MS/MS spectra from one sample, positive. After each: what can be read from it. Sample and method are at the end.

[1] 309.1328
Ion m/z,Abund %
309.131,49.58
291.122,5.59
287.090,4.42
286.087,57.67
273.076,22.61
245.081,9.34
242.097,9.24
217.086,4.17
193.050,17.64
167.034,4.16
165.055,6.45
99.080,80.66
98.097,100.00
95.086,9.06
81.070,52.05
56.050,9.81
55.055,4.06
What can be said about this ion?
C16H21O6+; most likely C16H20O6 as [M+H]+. No structure assigned. Retention 2.9 min.

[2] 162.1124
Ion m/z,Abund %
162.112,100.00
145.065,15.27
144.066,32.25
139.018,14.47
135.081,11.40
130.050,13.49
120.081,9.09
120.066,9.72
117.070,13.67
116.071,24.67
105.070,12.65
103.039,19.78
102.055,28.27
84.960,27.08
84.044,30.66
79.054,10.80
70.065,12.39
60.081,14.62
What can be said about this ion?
The ion is C7H16NO3+. Retention 0.3 min.

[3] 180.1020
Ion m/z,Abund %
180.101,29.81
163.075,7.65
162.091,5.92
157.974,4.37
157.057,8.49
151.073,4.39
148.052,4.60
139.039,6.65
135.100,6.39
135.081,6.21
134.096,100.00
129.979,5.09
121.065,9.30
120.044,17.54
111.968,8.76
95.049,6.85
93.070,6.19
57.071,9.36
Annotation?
C10H14NO2+; most likely C10H13NO2 as [M+H]+. No structure assigned. (p = 0.74). Retention 0.5 min.
Peak formulas, by exact mass: 180.101 = precursor; 163.075 = C10H11O2+; 162.091 = C10H12NO+; 135.081 = C9H11O+; 134.096 = C9H12N+; 121.065 = C8H9O+; 120.044 = C7H6NO+; 95.049 = C6H7O+; 93.070 = C7H9+

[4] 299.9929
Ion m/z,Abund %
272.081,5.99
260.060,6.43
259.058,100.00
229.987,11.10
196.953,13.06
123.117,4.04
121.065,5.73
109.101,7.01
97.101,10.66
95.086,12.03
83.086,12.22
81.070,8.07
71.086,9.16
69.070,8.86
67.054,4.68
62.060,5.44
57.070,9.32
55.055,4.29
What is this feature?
Small ions: 97.101 C7H13+, 95.086 C7H11+, 83.086 C6H11+, 81.070 C6H9+, 71.086 C5H11+, 69.070 C5H9+, 62.060 C2H8NO+, 57.070 C4H9+. Retention 2.0 min.

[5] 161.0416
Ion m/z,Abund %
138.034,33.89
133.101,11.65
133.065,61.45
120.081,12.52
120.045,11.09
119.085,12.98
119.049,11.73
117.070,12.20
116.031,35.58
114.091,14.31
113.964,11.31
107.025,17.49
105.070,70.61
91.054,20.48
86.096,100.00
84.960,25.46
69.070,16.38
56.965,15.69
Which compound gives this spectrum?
Not annotated. Retention 2.1 min.

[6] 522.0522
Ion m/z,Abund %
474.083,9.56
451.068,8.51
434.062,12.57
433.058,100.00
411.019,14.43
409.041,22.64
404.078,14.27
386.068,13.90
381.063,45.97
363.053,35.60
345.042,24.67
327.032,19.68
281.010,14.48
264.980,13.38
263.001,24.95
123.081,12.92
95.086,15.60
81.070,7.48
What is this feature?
Small ions: 123.081 C8H11O+, 95.086 C7H11+, 81.070 C6H9+. Retention 3.0 min.

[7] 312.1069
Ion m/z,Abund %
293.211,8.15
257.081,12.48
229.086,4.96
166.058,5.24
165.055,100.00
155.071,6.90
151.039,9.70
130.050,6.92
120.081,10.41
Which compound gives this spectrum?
C14H18NO7+; most likely C14H17NO7 as [M+H]+. No structure assigned. A better scan would help confirm this. (p = 0.75). Retention 3.3 min.
Peak formulas, by exact mass: 165.055 = C9H9O3+; 155.071 = C8H11O3+; 151.039 = C8H7O3+; 130.050 = C5H8NO3+; 120.081 = C8H10N+

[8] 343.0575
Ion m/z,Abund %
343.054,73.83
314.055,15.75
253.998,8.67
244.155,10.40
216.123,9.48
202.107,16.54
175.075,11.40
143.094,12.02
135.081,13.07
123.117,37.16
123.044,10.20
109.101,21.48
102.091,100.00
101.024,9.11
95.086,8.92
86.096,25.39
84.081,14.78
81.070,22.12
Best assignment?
Small ions: 135.081 C9H11O+, 123.117 C9H15+, 109.101 C8H13+, 102.091 C5H12NO+, 101.024 C4H5O3+, 95.086 C7H11+, 86.096 C5H12N+, 84.081 C5H10N+, 81.070 C6H9+. Possible markers: 86.096 (leucine or isoleucine immonium). Formula candidates: C11H16N2NaO7S+ (score 0.13, explains 74%). Retention 3.3 min.

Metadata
Sample origin: Alternaria
Mass spectrometer: Q Exactive
Study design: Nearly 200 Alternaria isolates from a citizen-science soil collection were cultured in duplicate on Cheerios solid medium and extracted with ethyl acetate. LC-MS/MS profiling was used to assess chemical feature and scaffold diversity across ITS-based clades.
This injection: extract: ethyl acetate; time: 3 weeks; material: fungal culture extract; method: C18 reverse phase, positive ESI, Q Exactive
Data set: Chemical and Genetic Fungal Diversity
